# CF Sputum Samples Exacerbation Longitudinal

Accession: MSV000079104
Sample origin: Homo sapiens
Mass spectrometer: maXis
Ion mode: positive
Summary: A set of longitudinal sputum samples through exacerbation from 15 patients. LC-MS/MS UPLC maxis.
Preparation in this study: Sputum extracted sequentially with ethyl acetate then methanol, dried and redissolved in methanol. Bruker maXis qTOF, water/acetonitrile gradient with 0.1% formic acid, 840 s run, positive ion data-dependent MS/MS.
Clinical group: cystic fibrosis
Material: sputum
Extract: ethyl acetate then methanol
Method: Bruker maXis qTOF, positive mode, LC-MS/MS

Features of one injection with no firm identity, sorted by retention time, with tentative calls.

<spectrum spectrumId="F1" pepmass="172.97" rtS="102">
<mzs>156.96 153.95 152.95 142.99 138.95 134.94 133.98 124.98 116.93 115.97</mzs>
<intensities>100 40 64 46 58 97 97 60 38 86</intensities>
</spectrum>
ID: Reads as inorganic or metal-containing ion. Estimated probability 0.65.

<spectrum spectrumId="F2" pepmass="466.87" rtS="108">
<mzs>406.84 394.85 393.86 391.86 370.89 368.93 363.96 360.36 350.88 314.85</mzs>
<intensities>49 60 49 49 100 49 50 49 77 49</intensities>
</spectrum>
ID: Reads as inorganic or metal-containing ion. Estimated probability 0.65.

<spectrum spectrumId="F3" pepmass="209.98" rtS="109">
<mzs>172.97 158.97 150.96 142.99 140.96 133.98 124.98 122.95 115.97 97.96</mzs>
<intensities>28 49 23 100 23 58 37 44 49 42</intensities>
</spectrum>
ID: Reads as inorganic or metal-containing ion. Estimated probability 0.65.

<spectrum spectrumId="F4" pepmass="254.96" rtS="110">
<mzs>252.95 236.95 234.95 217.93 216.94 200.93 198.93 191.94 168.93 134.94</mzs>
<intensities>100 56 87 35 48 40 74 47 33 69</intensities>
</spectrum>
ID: Reads as inorganic or metal-containing ion. Estimated probability 0.65.

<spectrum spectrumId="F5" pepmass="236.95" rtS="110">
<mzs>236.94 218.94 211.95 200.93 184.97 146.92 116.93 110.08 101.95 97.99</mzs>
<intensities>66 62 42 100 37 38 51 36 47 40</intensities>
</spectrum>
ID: Reads as inorganic or metal-containing ion. Estimated probability 0.65.

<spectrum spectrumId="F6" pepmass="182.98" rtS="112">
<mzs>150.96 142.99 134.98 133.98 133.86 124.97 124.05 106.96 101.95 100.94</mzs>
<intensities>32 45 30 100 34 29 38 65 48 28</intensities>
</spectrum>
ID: Reads as inorganic or metal-containing ion. Estimated probability 0.65.

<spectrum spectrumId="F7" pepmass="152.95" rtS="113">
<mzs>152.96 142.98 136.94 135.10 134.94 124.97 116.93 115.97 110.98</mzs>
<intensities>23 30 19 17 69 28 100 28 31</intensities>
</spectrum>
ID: Reads as inorganic or metal-containing ion. Estimated probability 0.80.

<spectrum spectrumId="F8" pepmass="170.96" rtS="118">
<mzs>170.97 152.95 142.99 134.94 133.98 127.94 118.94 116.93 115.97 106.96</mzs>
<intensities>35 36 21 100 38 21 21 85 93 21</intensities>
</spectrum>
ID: Reads as inorganic or metal-containing ion. Estimated probability 0.80.

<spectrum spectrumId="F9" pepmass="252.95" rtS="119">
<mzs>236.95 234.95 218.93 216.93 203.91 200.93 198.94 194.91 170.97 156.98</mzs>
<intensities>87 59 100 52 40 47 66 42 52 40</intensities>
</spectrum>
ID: Reads as inorganic or metal-containing ion. Estimated probability 0.65.

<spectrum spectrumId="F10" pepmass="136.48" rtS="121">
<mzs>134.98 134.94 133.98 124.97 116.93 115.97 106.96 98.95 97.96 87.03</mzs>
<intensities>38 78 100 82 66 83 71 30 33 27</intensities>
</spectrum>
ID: Reads as inorganic or metal-containing ion. Estimated probability 0.80.

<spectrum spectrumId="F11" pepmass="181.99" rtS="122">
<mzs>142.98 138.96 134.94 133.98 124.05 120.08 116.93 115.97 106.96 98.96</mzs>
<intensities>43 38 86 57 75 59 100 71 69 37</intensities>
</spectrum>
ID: Reads as inorganic or metal-containing ion. Estimated probability 0.65.

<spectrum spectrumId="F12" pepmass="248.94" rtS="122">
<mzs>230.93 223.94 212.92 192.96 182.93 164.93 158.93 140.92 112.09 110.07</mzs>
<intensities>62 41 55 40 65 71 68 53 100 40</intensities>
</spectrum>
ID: Reads as inorganic or metal-containing ion. Estimated probability 0.65.

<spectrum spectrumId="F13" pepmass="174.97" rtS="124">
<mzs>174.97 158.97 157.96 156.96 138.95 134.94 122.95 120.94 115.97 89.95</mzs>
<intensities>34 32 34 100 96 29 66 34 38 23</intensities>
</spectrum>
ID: Reads as inorganic or metal-containing ion. Estimated probability 0.65.

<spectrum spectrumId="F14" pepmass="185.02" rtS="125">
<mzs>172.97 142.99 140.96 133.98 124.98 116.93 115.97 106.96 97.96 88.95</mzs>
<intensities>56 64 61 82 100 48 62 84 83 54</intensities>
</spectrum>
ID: Reads as inorganic or metal-containing ion. Estimated probability 0.65.

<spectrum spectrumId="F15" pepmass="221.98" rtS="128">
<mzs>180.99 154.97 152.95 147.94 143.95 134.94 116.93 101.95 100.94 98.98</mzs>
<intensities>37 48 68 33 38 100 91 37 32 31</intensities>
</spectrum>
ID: Reads as inorganic or metal-containing ion. Estimated probability 0.65.

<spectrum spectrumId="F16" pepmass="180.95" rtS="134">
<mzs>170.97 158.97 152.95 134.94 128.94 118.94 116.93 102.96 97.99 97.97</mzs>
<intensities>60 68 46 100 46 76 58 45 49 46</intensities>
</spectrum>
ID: Reads as inorganic or metal-containing ion. Estimated probability 0.65.

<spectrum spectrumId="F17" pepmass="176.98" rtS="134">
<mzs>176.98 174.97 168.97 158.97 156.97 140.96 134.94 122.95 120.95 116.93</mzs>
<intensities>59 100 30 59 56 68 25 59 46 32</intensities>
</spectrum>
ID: Reads as inorganic or metal-containing ion. Estimated probability 0.65.

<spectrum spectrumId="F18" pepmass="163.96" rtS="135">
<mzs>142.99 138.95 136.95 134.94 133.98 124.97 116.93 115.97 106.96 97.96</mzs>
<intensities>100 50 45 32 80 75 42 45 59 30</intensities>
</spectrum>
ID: Reads as inorganic or metal-containing ion. Estimated probability 0.80.

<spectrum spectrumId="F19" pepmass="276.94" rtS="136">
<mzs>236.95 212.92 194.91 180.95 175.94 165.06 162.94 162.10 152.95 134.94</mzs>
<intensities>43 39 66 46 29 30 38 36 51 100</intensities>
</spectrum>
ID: Reads as inorganic or metal-containing ion. Estimated probability 0.65.

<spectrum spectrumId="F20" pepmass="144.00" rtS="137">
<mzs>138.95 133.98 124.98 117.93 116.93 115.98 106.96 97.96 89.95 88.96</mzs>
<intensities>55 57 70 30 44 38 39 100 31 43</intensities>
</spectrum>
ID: Reads as inorganic or metal-containing ion. Estimated probability 0.65.

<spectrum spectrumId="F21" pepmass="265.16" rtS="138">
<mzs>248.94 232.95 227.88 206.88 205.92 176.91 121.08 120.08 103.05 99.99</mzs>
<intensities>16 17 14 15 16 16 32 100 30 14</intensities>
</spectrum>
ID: Ion formula probably C14H21N2O3+. A better scan would help confirm this.

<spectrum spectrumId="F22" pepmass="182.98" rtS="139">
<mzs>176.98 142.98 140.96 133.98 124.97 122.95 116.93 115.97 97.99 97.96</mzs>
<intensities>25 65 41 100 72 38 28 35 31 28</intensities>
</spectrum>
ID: Reads as inorganic or metal-containing ion. Estimated probability 0.65.

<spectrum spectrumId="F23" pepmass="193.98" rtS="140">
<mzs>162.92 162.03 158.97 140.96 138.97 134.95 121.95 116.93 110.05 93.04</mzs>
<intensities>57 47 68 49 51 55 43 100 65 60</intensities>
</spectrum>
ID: Reads as inorganic or metal-containing ion. Estimated probability 0.65.

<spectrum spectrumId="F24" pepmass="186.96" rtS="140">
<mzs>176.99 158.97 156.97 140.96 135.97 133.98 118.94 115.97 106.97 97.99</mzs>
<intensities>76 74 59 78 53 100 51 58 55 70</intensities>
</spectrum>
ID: Reads as inorganic or metal-containing ion. Estimated probability 0.65.

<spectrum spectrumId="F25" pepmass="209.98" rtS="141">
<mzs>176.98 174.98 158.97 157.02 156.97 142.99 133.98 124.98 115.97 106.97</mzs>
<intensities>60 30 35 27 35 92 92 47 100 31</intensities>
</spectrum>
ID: Reads as inorganic or metal-containing ion. Estimated probability 0.65.

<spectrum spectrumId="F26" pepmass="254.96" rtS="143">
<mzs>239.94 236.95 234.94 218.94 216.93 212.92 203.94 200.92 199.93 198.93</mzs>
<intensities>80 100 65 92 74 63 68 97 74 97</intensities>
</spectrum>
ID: Reads as inorganic or metal-containing ion. Estimated probability 0.65.

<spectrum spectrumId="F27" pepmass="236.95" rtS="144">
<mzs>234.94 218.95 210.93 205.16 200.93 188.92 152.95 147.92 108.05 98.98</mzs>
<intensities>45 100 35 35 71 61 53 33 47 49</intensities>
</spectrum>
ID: Reads as inorganic or metal-containing ion. Estimated probability 0.65.

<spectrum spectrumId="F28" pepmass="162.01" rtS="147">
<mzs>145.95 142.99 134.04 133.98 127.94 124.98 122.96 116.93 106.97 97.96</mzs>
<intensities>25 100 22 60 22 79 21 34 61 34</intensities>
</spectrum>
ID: Reads as inorganic or metal-containing ion. Estimated probability 0.80.

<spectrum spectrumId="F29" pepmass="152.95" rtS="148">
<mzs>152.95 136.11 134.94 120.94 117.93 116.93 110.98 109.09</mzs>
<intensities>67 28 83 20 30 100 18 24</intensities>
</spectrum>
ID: Reads as inorganic or metal-containing ion. Estimated probability 0.80.

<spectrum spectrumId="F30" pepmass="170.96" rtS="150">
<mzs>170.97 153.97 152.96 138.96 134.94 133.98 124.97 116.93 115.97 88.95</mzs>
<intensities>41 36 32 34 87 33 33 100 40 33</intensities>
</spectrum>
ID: Reads as inorganic or metal-containing ion. Estimated probability 0.80.

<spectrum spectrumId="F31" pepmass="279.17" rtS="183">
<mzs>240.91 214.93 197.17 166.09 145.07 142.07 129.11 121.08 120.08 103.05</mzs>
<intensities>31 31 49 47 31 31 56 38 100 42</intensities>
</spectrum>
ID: Ion formula probably C15H23N2O3+. A better scan would help confirm this.

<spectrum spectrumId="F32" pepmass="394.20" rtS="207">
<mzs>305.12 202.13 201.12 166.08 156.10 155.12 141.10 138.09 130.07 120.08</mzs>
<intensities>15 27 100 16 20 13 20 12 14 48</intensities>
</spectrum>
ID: [M+H]+ of C19H27N3O6; a weak lead is Glu-Val-Phe, CC(C)C(NC(=O)C(N)CCC(=O)O)C(=O)NC(Cc1ccccc1)C(=O)O or something close to it. Estimated probability 0.58.
Chance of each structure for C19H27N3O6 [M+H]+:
  Glu-Val-Phe, CC(C)C(NC(=O)C(N)CCC(=O)O)C(=O)NC(Cc1ccccc1)C(=O)O 14%
  Asp-Ile-Phe, CCC(C)C(NC(=O)C(N)CC(=O)O)C(=O)NC(Cc1ccccc1)C(=O)O 5%
  Asp-Leu-Phe, CC(C)CC(NC(=O)C(N)CC(=O)O)C(=O)NC(Cc1ccccc1)C(=O)O 4%
  not listed 77%

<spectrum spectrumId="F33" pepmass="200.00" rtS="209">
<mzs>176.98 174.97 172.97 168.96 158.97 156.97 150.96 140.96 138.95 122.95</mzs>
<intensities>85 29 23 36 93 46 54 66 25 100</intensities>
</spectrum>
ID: Reads as inorganic or metal-containing ion. Estimated probability 0.80.

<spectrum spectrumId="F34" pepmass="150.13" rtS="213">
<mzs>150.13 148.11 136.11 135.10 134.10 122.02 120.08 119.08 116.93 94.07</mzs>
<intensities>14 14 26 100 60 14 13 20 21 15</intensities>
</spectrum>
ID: Ion formula probably C10H16N+. A better scan would help confirm this.
